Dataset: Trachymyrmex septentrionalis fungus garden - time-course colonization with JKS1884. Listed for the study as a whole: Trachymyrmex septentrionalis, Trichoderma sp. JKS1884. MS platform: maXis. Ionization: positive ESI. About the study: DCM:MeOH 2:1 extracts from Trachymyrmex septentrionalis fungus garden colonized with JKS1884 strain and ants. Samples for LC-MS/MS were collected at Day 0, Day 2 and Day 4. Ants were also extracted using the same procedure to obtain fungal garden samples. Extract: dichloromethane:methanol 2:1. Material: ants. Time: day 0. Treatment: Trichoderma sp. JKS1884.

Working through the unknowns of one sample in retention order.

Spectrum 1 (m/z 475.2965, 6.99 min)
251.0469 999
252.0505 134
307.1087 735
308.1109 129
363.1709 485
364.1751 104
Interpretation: Best ion formula, uncertain: C28H44O4P+. A better scan would help confirm this.

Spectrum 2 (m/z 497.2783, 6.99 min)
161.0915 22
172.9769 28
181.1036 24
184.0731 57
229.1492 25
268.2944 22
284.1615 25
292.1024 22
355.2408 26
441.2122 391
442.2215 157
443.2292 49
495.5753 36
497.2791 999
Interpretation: Best ion formula, uncertain: C24H41N4O5S+. A better scan would help confirm this.

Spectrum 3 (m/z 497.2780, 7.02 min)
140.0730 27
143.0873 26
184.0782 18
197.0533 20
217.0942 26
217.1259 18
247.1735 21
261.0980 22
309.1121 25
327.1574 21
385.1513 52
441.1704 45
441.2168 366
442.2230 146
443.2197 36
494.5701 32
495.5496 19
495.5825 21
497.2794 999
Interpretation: Best ion formula, uncertain: C24H41N4O5S+. A better scan would help confirm this. (p = 0.69).
Peaks:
- 217.0942 C7H13N4O4+
- 217.1259 C11H21O2S+
- 247.1735 C13H27O2S+
- 441.2168 C20H33N4O5S+ loss of C4H8
- 497.2794 C24H41N4O5S+ (precursor)
Candidates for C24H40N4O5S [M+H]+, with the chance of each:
- Cc1c(C)c(S(=O)(=O)NC(N)=NCCCC(N)C(=O)OC(C)(C)C)c(C)c2c1OC(C)(C)CC2, p=24%
- Cc1c(C)c(S(=O)(=O)NC(N)=NCCCCNC(=O)OC(C)(C)C)c(C)c2c1OC(C)(C)CC2, p=15%
- something else, p=61%

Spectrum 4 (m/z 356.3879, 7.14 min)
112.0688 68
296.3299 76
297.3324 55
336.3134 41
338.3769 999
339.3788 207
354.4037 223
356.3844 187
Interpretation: Ion formula C23H50NO+; adduct and structure open. A better scan would help confirm this.

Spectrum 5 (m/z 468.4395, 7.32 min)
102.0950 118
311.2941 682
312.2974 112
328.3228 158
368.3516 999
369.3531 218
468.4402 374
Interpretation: Ion formula C29H58NO3+; adduct and structure open. A better scan would help confirm this.

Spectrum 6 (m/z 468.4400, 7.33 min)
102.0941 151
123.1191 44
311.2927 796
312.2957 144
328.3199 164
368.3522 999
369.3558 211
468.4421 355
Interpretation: Ion formula C29H58NO3+; adduct and structure open. A better scan would help confirm this.

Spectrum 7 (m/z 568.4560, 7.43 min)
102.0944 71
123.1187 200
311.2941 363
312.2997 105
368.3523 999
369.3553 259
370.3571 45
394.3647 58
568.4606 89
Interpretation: Ion C33H62NO6+, likely [M+H]+ of C33H61NO6; structure open. A better scan would help confirm this. (p = 0.82).
Peaks:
- 368.3523 C23H46NO2+
- 568.4606 C33H62NO6+ (precursor)
Candidates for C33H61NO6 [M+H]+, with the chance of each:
- CCCCCCCCCCCCCCCCCC(=O)OCCN1C(C)(C)CC(OC(=O)CCC(=O)O)CC1(C)C (in silico), p=18%
- something else, p=82%

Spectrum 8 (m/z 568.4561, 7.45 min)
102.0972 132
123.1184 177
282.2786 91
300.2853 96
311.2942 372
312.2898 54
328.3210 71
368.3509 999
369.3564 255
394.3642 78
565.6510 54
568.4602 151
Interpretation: Best ion formula, uncertain: C33H62NO6+. A better scan would help confirm this.

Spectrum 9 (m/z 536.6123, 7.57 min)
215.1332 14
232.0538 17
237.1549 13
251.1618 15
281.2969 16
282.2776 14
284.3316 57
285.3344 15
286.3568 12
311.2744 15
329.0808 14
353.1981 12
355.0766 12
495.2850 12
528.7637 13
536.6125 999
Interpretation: Best ion formula, uncertain: C37H78N+.

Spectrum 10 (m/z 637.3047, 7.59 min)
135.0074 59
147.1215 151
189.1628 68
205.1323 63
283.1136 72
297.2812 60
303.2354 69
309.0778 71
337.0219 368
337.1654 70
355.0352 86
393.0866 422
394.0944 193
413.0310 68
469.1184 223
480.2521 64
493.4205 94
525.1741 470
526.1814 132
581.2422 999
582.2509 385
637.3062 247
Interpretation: Best ion formula, uncertain: C33H51O8P2+.

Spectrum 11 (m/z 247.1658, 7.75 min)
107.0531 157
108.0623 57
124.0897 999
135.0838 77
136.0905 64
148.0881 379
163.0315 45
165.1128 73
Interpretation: Best ion formula, uncertain: C12H19N6+. The call may need more than this one scan. Some main peaks are unassigned, so the spectrum may be mixed.

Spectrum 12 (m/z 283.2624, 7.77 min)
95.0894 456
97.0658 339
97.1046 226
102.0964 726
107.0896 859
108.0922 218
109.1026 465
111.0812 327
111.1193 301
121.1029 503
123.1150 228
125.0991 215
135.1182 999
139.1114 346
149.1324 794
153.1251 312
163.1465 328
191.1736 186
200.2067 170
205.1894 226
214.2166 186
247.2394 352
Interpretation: Likely the lipid FA 18:1 (C18H34O2, [M+H]+). Some main peaks are unassigned, so the spectrum may be mixed.

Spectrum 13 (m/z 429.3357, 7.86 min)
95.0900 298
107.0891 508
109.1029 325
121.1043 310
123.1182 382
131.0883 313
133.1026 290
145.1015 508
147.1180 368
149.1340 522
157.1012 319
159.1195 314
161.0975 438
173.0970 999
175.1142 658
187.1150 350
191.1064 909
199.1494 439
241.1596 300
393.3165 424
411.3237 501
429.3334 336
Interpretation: Ion C28H45O3+, likely [M+H]+ of C28H44O3; structure open.

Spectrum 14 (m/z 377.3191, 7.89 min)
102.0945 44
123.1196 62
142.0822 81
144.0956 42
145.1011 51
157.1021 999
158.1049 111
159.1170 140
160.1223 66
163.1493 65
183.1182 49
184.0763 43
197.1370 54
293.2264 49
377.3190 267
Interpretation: Best ion formula, uncertain: C28H41+. (p = 0.75).
Peaks:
- 145.1011 C11H13+
- 157.1021 C12H13+
- 159.1170 C12H15+
- 163.1493 C12H19+
- 183.1182 C14H15+
- 293.2264 C22H29+ loss of C6H12
- 377.3190 C28H41+ (precursor)

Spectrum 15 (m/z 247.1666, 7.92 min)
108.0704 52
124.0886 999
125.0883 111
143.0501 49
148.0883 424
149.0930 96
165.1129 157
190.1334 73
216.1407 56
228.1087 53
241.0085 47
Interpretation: Best ion formula, uncertain: C12H19N6+. A better scan would help confirm this. (p = 0.72).
Peaks:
- 124.0886 C6H10N3+
- 148.0883 C8H10N3+ loss of C4H9N3

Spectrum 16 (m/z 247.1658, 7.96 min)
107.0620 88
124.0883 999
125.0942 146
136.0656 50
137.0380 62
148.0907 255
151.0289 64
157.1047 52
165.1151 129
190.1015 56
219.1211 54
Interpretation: Ion formula C12H19N6+; adduct and structure open. A better scan would help confirm this. (p = 0.92).
Peaks:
- 124.0883 C6H10N3+
- 165.1151 C8H13N4+ loss of C4H6N2

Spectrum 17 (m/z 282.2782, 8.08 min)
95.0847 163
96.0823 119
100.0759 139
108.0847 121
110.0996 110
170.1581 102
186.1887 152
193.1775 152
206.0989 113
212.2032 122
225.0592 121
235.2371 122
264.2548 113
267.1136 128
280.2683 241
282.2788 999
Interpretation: Best ion formula, uncertain: C18H36NO+.

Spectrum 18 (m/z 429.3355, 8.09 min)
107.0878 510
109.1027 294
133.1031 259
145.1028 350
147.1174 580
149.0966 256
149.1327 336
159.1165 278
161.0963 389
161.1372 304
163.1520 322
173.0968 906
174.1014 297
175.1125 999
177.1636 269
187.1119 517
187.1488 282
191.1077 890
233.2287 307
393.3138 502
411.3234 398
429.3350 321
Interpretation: Ion C28H45O3+, likely [M+H]+ of C28H44O3; structure open.

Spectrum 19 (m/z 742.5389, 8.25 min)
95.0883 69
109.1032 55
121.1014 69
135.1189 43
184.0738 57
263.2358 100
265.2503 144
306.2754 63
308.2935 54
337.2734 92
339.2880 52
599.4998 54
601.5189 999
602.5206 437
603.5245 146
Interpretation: Ion formula C41H77NO8P+; adduct and structure open. Class: Glycerophospholipids. A better scan would help confirm this. (p = 0.91).
Peaks:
- 121.1014 C9H13+
- 184.0738 C5H15NO4P+
- 601.5189 C39H69O4+

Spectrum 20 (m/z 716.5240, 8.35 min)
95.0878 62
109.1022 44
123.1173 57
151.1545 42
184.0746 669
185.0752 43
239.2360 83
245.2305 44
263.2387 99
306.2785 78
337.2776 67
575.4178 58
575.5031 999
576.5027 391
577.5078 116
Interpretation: Ion formula C39H75NO8P+; adduct and structure open.

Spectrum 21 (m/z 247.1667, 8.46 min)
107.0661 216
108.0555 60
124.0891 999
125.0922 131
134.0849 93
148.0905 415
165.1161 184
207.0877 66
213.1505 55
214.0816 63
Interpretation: Best ion formula, uncertain: C12H19N6+. A better scan would help confirm this. Some main peaks are unassigned, so the spectrum may be mixed.

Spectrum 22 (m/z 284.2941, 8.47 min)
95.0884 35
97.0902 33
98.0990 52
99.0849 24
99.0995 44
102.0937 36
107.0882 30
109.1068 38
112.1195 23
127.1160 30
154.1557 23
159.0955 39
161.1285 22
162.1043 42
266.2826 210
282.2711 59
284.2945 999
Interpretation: Ion formula C18H38NO+; adduct and structure open.
